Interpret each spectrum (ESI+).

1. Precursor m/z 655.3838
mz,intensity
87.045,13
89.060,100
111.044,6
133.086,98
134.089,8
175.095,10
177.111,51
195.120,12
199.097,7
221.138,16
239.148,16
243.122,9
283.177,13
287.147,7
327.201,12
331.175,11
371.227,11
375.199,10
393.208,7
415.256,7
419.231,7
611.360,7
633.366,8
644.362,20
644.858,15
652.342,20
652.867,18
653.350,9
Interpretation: Low-mass fragments fit 111.044 C6H7O2+, 89.060 C4H9O2+. Tentative formulas, best first: C38H55O9+, score 0.19. Elutes at 207 s.

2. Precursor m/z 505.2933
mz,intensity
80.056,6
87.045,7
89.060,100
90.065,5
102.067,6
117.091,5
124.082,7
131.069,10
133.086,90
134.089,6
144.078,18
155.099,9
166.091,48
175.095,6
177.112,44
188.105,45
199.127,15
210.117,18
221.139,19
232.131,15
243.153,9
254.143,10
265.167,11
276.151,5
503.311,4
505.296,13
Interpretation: Low-mass fragments fit 117.091 C6H13O2+, 89.060 C4H9O2+. Elutes at 207 s.

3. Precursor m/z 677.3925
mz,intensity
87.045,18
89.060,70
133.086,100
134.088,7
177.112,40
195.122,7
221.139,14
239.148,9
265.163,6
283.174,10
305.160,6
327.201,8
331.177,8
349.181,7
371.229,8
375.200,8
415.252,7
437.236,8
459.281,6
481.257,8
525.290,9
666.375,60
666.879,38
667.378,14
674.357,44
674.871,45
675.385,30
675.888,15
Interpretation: Best ion formula, uncertain: C30H61O16+. This scan alone may not settle the call. Elutes at 208 s.

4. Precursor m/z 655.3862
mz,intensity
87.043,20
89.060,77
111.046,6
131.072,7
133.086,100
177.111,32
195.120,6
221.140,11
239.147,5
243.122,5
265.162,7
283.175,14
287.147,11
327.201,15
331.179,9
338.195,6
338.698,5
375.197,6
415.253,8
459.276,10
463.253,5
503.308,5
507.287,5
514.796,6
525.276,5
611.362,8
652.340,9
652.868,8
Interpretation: Best ion formula, uncertain: C31H59O14+. This scan alone may not settle the call. Confidence 0.69. Elutes at 208 s.
Peak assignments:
- 87.043 C4H7O2+
- 89.060 C4H9O2+
- 239.147 C10H23O6+
- 243.122 C12H19O5+
- 283.175 C12H27O7+
- 287.147 C14H23O6+
- 327.201 C14H31O8+
- 415.253 C18H39O10+
- 463.253 C22H39O10+
- 503.308 C22H47O12+
- 611.362 C29H55O13+ loss of C2H4O

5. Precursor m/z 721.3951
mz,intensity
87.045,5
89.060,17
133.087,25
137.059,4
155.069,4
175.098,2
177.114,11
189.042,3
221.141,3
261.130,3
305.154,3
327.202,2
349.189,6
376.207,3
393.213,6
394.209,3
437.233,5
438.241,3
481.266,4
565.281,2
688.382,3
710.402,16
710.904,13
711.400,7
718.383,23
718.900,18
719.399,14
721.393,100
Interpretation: Low-mass fragments fit 89.060 C4H9O2+, 87.045 C4H7O2+. Elutes at 209 s.

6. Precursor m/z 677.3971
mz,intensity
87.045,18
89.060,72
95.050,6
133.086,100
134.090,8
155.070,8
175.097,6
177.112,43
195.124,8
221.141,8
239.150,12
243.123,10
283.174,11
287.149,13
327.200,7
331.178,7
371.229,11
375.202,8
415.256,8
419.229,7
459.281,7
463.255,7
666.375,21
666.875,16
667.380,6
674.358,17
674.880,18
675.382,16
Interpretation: Best ion formula, uncertain: C30H61O16+. This scan alone may not settle the call. Confidence 0.74. Elutes at 209 s.
Peak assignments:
- 87.045 C4H7O2+
- 89.060 C4H9O2+
- 95.050 C6H7O+
- 155.070 C8H11O3+
- 175.097 C8H15O4+
- 243.123 C12H19O5+
- 283.174 C12H27O7+
- 287.149 C14H23O6+
- 327.200 C14H31O8+
- 459.281 C20H43O11+

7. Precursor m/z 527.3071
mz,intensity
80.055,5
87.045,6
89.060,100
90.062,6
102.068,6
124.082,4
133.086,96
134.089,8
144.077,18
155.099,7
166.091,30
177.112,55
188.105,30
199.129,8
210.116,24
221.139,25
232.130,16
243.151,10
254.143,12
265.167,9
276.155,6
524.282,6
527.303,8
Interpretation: Best ion formula, uncertain: C24H47O12+. This scan alone may not settle the call. Confidence 0.72. Elutes at 209 s.
Peak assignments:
- 87.045 C4H7O2+
- 89.060 C4H9O2+
- 221.139 C10H21O5+
- 527.303 precursor

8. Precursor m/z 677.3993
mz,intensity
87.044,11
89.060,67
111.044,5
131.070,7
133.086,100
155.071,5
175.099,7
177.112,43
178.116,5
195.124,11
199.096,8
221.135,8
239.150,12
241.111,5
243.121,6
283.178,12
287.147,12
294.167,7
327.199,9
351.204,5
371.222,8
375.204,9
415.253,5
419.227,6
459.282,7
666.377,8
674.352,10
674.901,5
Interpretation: Best ion formula, uncertain: C30H61O16+. This scan alone may not settle the call. Confidence 0.65. Elutes at 210 s.
Peak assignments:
- 87.044 C4H7O2+
- 89.060 C4H9O2+
- 111.044 C6H7O2+
- 131.070 C6H11O3+
- 199.096 C10H15O4+
- 239.150 C10H23O6+
- 243.121 C12H19O5+
- 287.147 C14H23O6+
- 327.199 C14H31O8+
- 371.222 C23H31O4+
- 415.253 C18H39O10+
- 459.282 C20H43O11+

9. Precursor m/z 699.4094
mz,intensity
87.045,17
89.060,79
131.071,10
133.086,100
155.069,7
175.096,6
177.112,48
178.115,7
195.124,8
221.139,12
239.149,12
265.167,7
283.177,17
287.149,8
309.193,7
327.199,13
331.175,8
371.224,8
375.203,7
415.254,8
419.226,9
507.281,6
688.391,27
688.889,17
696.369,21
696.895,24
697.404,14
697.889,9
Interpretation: Low-mass fragments fit 131.071 C6H11O3+, 89.060 C4H9O2+. Tentative formulas, best first: C40H59O10+, score 0.12. Elutes at 211 s.

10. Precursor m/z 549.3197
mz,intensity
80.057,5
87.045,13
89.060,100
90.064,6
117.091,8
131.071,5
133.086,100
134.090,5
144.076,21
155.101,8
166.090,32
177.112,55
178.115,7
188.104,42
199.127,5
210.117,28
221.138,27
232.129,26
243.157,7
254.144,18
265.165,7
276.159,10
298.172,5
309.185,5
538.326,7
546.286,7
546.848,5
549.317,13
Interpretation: Low-mass fragments fit 89.060 C4H9O2+. Elutes at 211 s.

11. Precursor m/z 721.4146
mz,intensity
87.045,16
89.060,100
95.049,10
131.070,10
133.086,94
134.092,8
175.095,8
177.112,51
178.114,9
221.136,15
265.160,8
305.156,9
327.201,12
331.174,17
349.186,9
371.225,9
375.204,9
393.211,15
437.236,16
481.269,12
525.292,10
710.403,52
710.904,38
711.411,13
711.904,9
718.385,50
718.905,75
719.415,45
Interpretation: Low-mass fragments fit 89.060 C4H9O2+. Elutes at 212 s.

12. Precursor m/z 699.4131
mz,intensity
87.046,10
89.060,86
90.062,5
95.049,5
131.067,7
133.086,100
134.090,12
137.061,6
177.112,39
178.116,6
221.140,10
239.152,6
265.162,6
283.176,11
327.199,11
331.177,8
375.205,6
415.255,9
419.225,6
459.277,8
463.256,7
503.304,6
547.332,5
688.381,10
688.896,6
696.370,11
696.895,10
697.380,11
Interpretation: Low-mass fragments fit 89.060 C4H9O2+. Elutes at 212 s.

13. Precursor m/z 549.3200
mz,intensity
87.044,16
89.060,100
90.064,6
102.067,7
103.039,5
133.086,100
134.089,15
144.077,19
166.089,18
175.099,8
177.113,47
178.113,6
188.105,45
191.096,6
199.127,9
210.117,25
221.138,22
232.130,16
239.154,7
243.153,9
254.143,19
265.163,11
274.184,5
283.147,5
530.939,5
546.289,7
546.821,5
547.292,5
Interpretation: Low-mass fragments fit 103.039 C4H7O3+, 89.060 C4H9O2+, 87.044 C4H7O2+. Elutes at 213 s.

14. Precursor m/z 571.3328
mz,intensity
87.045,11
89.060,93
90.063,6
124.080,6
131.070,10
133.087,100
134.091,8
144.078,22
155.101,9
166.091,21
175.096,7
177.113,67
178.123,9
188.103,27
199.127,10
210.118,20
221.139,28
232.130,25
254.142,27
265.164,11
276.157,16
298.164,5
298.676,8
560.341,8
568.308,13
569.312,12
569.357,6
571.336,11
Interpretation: Low-mass fragments fit 89.060 C4H9O2+, 87.045 C4H7O2+. Elutes at 214 s.

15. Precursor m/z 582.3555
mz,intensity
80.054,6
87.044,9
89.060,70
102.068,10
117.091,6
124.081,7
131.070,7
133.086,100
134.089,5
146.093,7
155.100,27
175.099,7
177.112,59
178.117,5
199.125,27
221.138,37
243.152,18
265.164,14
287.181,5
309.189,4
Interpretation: Low-mass fragments fit 89.060 C4H9O2+, 87.044 C4H7O2+. Elutes at 216 s.

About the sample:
Organism or sample type: Homo sapiens
Instrument: maXis
Study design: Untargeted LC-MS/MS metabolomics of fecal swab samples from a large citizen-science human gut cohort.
Clinical group: unhealthy (not otherwise specified)
Extract: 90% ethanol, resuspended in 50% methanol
Material: feces
Project: AmericanGut3K dataset
